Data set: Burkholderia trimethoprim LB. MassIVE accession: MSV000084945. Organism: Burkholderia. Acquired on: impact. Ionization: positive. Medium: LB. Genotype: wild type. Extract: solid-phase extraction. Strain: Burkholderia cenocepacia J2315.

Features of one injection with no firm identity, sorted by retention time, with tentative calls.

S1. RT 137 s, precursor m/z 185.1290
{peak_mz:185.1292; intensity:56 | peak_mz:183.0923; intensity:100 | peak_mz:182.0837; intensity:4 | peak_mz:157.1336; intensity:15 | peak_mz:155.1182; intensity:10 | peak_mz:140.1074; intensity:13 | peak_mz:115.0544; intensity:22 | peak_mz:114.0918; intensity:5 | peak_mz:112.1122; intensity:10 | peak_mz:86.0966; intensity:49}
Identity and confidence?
Tentative composition C9H17N2O2+.

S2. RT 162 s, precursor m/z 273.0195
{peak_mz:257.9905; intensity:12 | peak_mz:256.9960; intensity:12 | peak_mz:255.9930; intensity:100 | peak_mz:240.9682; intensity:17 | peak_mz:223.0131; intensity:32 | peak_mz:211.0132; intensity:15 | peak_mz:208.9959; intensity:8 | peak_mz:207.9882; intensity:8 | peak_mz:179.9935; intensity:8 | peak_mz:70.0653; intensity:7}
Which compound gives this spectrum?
Losses from the precursor: NH3 to 255.9930. By mass alone: 70.0653 C4H8N+. No confident formula. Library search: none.

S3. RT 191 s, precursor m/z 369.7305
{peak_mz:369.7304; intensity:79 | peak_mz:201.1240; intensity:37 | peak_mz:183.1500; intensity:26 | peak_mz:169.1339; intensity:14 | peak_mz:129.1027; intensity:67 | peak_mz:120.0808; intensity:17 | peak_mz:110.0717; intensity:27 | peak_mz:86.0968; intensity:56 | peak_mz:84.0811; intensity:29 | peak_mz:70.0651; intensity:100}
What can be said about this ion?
By mass alone: 169.1339 C9H17N2O+, 129.1027 C6H13N2O+, 120.0808 C8H10N+, 110.0717 C5H8N3+, 86.0968 C5H12N+, 84.0811 C5H10N+, 70.0651 C4H8N+. Often a marker: 120.0808 (phenylalanine immonium), 110.0717 (histidine immonium), 86.0968 (leucine or isoleucine immonium); isomers are possible. No confident formula. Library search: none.

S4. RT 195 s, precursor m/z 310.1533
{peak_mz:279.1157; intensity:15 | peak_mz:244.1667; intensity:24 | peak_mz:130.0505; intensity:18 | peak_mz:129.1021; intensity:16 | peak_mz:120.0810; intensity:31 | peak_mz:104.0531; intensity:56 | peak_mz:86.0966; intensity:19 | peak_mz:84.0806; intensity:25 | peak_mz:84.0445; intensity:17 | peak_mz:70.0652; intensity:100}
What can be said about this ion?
By mass alone: 130.0505 C5H8NO3+, 129.1021 C6H13N2O+, 120.0810 C8H10N+, 86.0966 C5H12N+, 84.0806 C5H10N+, 84.0445 C4H6NO+, 70.0652 C4H8N+. Often a marker: 120.0810 (phenylalanine immonium), 86.0966 (leucine or isoleucine immonium), 84.0806 (lysine or pipecolate immonium); isomers are possible. No confident formula. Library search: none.

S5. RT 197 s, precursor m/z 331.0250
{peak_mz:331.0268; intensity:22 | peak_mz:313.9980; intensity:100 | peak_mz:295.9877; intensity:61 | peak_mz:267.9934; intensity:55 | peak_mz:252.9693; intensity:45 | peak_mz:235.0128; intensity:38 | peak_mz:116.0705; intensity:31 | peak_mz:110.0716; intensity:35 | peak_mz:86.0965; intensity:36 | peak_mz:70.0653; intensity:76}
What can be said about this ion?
Tentative composition C12H15N2O3S3+.
Peaks:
70.0653 = C4H8N+
116.0705 = C5H10NO2+
235.0128 = C11H9NOS2+•
252.9693 = C10H7NOS3+•
267.9934 = C11H10NOS3+ loss of CH5NO2
295.9877 = C12H10NO2S3+ loss of H2O + NH3
313.9980 = C12H12NO3S3+ loss of NH3
331.0268 = precursor

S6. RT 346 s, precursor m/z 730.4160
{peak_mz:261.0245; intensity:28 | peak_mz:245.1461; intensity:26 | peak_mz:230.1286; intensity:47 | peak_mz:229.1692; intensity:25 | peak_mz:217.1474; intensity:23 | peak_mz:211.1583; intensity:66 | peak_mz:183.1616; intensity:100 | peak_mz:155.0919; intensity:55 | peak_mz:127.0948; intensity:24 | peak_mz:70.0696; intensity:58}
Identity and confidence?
Ion C36H56N7O9+, likely [M+H]+ of C36H55N7O9; structure open. Class: Polypeptides. A better scan would help confirm this.
Peaks:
183.1616 = C9H19N4+
217.1474 = C14H19NO+•
230.1286 = C13H16N3O+
261.0245 = C9H9O9+

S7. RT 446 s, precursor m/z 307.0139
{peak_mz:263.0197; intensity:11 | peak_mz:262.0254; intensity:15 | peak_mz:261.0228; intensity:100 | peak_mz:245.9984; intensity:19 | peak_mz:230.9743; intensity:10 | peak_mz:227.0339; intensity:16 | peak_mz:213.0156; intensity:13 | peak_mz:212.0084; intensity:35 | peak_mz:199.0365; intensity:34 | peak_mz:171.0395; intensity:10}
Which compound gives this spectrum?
Ion formula C11H15O4S3+; adduct and structure open. A better scan would help confirm this. Much of the strong signal is not assigned to this ion.

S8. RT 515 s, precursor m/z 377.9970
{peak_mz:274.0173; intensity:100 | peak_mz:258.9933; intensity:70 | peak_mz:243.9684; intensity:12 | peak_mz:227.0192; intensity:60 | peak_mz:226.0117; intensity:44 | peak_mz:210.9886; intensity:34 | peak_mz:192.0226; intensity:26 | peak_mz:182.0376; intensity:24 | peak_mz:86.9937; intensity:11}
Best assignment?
Tentative composition C17H10NNaO4PS+.
